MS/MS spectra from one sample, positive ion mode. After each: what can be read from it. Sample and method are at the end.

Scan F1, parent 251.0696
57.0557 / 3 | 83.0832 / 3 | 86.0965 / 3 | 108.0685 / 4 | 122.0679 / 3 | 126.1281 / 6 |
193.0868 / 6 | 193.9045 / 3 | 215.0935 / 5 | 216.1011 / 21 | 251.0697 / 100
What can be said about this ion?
Tentative composition C11H12ClN4O+. Estimated probability 0.52. RT = 2.8 min.
Annotated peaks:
108.0685: C6H8N2+•
215.0935: C11H11N4O+
216.1011: C11H12N4O+•
251.0697: precursor

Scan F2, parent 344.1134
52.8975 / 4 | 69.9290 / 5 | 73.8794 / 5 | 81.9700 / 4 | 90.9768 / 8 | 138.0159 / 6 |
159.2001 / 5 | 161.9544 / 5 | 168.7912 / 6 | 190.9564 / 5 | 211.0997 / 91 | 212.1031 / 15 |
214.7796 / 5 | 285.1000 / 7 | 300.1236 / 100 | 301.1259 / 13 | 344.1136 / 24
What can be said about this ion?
Precursor loses CO2 to 300.1236. Formula candidates: C18H18NO6+ 0.67. The first would be C18H17NO6 as [M+H]+. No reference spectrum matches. RT = 2.9 min

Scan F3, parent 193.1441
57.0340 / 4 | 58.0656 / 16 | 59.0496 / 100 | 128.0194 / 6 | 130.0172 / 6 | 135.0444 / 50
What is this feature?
Tentative composition C9H21O4+. The call may need more than this one scan. Estimated probability 0.79. RT = 3.1 min.
Candidates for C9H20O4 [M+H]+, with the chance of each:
2-[2-(2-hydroxypropoxy)propoxy]propan-1-ol, CC(O)COC(C)COC(C)CO: 0.25
3-[3-(3-hydroxypropoxy)propoxy]propan-1-ol, OCCCOCCCOCCCO: 0.20
1-[2-(2-hydroxypropoxy)propoxy]propan-2-ol, CC(O)COCC(C)OCC(C)O: 0.03
other: 0.52
Annotated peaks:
57.0340: C3H5O+
59.0496: C3H7O+

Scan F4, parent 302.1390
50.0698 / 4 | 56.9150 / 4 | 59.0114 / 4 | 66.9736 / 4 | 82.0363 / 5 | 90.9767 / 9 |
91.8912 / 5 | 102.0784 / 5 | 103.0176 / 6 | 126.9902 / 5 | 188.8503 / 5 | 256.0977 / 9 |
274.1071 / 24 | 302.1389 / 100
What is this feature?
Ion C17H20NO4+, likely [M+H]+ of C17H19NO4; structure open. RT = 3.3 min

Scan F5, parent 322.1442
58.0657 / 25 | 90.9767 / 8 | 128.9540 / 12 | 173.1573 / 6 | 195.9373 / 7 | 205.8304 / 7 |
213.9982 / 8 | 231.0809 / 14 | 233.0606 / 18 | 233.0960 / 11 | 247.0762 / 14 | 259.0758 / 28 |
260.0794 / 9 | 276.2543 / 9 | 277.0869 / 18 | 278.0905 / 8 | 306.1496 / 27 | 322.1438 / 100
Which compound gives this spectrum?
Ion C20H20NO3+, likely [M+H]+ of C20H19NO3; structure open. RT = 3.9 min

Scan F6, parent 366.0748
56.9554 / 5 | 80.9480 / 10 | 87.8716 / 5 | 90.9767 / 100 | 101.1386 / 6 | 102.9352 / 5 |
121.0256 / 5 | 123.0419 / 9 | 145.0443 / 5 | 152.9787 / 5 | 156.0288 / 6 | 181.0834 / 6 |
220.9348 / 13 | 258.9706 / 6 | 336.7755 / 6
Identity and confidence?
Likely inorganic or metal-containing ion. Estimated probability 0.65. RT = 5.0 min

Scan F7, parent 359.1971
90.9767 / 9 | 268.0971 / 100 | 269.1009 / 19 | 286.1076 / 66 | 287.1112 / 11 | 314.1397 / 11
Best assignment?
Tentative composition C20H27N2O4+. Some main peaks are unassigned, so the spectrum may be mixed. RT = 5.8 min

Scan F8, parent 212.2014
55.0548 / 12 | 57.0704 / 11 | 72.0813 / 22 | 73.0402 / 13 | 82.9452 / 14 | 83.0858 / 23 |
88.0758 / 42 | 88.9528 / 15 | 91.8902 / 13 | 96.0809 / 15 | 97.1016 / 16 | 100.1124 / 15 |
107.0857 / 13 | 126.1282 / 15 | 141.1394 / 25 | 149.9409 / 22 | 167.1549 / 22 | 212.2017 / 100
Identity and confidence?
Ion C13H26NO+, likely [M+H]+ of C13H25NO; structure open. Estimated probability 0.76. RT = 6.0 min.
Annotated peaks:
55.0548: C4H7+
57.0704: C4H9+
72.0813: C4H10N+
83.0858: C6H11+
88.0758: C4H10NO+
96.0809: C6H10N+
97.1016: C7H13+
100.1124: C6H14N+
107.0857: C8H11+
126.1282: C8H16N+
212.2017: precursor

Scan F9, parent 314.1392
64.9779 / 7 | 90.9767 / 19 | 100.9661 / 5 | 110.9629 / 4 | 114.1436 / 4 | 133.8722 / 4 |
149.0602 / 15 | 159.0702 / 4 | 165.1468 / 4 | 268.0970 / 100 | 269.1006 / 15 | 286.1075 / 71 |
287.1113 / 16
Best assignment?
Tentative composition C18H20NO4+. Another ion of the same compound would help confirm this. Estimated probability 0.82. RT = 6.2 min.
Annotated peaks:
149.0602: C9H9O2+
268.0970: C16H14NO3+
286.1075: C16H16NO4+

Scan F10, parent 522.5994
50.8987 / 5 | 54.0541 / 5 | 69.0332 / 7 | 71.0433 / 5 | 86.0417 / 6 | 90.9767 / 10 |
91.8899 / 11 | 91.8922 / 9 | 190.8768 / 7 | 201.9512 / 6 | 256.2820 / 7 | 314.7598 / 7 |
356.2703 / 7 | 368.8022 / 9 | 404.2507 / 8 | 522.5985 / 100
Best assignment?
Tentative composition C36H76N+. A better scan would help confirm this. RT = 7.5 min

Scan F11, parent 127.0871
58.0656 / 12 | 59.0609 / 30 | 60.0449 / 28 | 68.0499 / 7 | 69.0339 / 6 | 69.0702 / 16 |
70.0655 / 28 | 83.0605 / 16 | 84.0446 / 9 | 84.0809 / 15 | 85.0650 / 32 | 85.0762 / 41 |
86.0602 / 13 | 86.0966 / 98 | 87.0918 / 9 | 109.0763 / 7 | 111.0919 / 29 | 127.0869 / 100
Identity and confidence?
Ion C6H11N2O+, likely [M+H]+ of C6H10N2O; structure open. Estimated probability 0.81. RT = 9.7 min.
Annotated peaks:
58.0656: C3H8N+
59.0609: C2H7N2+
60.0449: C2H6NO+
68.0499: C4H6N+
69.0339: C4H5O+
69.0702: C5H9+
70.0655: C4H8N+
83.0605: C4H7N2+
84.0446: C4H6NO+
84.0809: C5H10N+
85.0650: C5H9O+
85.0762: C4H9N2+
86.0602: C4H8NO+
109.0763: C6H9N2+
127.0869: precursor

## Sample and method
Acquired on: Q Exactive
Run type: pooled QC
Study: Nicotine Feeding Response Metabolomics
